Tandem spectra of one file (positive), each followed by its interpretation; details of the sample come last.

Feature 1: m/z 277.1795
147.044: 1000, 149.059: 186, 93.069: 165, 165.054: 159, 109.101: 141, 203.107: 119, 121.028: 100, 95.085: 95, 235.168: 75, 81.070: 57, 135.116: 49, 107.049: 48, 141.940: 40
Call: Ion formula probably C17H25O3+. Elutes at 15.0 min.
Assigned peaks: 235.168: C15H23O2+ (loss of C2H2O) | 203.107: C13H15O2+ (loss of C4H10O) | 165.054: C9H9O3+ (loss of C8H16) | 149.059: C9H9O2+ (loss of C8H16O) | 147.044: C9H7O2+ (loss of C8H18O) | 135.116: C10H15+ (loss of C7H10O3) | 121.028: C7H5O2+ (loss of C10H20O) | 109.101: C8H13+ (loss of C9H12O3) | 107.049: C7H7O+ (loss of C10H18O2) | 95.085: C7H11+ (loss of C10H14O3) | 93.069: C7H9+ (loss of C10H16O3) | 81.070: C6H9+ (loss of C11H16O3)

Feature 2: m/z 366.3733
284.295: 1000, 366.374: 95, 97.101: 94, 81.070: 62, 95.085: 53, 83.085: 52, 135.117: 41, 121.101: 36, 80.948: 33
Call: Likely formula C24H47NO ([M+H]+, ion C24H48NO+). Elutes at 15.4 min.
Structure candidates for C24H47NO [M+H]+, most likely first: N-cyclohexyloctadecanamide, CCCCCCCCCCCCCCCCCC(=O)NC1CCCCC1 46% | none of these 54%
Assigned peaks: 366.374: C24H48NO+ (precursor) | 284.295: C18H38NO+ (loss of C6H10) | 135.117: C10H15+ | 97.101: C7H13+ | 95.085: C7H11+ | 83.085: C6H11+ | 81.070: C6H9+

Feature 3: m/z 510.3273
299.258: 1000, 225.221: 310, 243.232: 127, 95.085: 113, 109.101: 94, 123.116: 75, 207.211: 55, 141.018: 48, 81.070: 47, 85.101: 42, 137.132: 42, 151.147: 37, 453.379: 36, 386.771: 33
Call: Likely formula C24H44O10 ([M+NH4]+, ion C24H48NO10+). Elutes at 15.9 min.

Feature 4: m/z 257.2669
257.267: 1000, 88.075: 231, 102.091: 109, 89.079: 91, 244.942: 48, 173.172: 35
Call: [M+H]+ of C16H33NO; a weak lead is Palmitamide, CCCCCCCCCCCCCCCC(N)=O or something close to it. What was isolated is the M+1 isotope of that ion. Elutes at 16.4 min.

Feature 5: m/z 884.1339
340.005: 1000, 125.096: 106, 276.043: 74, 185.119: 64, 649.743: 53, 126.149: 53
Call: Ion formula probably C25H41N7O20P3S+. Elutes at 16.5 min.
Structure candidates for C25H40N7O20P3S [M+H]+, most likely first: malyl-CoA, CC(C)(COP(=O)(O)OP(=O)(O)OCC1OC(n2cnc3c(N)ncnc32)C(O)C1OP(=O)(O)O)C(O)C(=O)NCCC(=O)NCCSC(=O)CC(O)C(=O)O 11% | none of these 89%
Assigned peaks: 125.096: C8H13O+

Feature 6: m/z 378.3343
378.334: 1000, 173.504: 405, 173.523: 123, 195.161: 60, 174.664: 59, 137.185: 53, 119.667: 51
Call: Composition C22H45NNaO2+; not identified further. This ion alone may not settle the call. Elutes at 16.5 min.

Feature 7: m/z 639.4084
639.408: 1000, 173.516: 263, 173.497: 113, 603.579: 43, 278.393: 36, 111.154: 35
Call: Composition C33H60NaO10+; not identified further. This ion alone may not settle the call. Elutes at 17.0 min.

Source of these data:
Source: Sorghum bicolor
Instrument: Orbitrap Fusion
Sample metadata: strain: accession PI56; method: HSS T3 reversed-phase LC, positive ESI, Orbitrap Fusion; material: root
Study: Sorghum Root Metabolomics
Repository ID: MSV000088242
